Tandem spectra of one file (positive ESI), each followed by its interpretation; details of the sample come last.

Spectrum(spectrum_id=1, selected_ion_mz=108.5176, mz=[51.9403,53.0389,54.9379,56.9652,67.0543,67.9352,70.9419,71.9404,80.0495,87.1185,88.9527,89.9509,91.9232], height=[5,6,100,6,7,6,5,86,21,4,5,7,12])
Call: Likely inorganic or metal-containing ion. Retention 12.2 min.

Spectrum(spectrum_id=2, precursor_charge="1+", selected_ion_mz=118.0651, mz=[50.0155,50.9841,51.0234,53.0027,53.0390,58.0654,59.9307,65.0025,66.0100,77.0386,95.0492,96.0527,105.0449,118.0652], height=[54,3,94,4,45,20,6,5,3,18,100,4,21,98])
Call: The ion is C8H8N+. Retention 12.2 min.
Peaks:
- m/z 50.0155 C4H2+•
- m/z 51.0234 C4H3+
- m/z 53.0390 C4H5+
- m/z 77.0386 C6H5+
- m/z 118.0652 C8H8N+ (precursor)

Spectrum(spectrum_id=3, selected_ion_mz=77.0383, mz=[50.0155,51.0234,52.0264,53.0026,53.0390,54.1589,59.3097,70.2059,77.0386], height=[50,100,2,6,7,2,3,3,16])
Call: Best ion formula, uncertain: C6H5+. Retention 12.2 min.
Peaks:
- m/z 50.0155 C4H2+•
- m/z 51.0234 C4H3+
- m/z 77.0386 C6H5+ (precursor)

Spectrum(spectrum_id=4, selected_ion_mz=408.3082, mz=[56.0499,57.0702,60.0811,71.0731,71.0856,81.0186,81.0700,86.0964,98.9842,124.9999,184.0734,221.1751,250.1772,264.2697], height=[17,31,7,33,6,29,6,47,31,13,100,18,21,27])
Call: Low-mass fragments fit 86.0964 C5H12N+, 81.0700 C6H9+, 71.0856 C5H11+, 60.0811 C3H10N+, 57.0702 C4H9+, 56.0499 C3H6N+. Retention 12.2 min.

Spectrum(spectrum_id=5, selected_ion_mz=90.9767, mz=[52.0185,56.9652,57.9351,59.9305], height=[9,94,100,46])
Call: Likely inorganic or metal-containing ion. Retention 12.2 min.

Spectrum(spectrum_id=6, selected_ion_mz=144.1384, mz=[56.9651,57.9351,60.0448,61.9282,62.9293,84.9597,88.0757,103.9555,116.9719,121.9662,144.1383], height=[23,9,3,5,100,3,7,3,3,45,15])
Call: The ion is C8H18NO+. A better scan would help confirm this. Much of the strong signal is not assigned to this ion. Retention 12.3 min.

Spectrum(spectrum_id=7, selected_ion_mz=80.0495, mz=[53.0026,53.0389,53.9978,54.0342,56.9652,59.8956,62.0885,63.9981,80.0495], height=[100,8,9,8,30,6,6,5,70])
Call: Best ion formula, uncertain: C5H6N+. The call may need more than this one scan. Much of the strong signal is not assigned to this ion. Retention 12.3 min.

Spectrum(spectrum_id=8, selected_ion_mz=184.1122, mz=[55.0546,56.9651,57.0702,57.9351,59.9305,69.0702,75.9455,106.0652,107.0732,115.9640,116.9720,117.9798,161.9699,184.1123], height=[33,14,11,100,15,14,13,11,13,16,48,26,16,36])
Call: Best ion formula, uncertain: C13H14N+. Much of the strong signal is not assigned to this ion. Retention 12.3 min.

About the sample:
Species: Homo sapiens
Mass spectrometer: Q Exactive
Material: plasma
Clinical group: first episode psychosis
Dataset: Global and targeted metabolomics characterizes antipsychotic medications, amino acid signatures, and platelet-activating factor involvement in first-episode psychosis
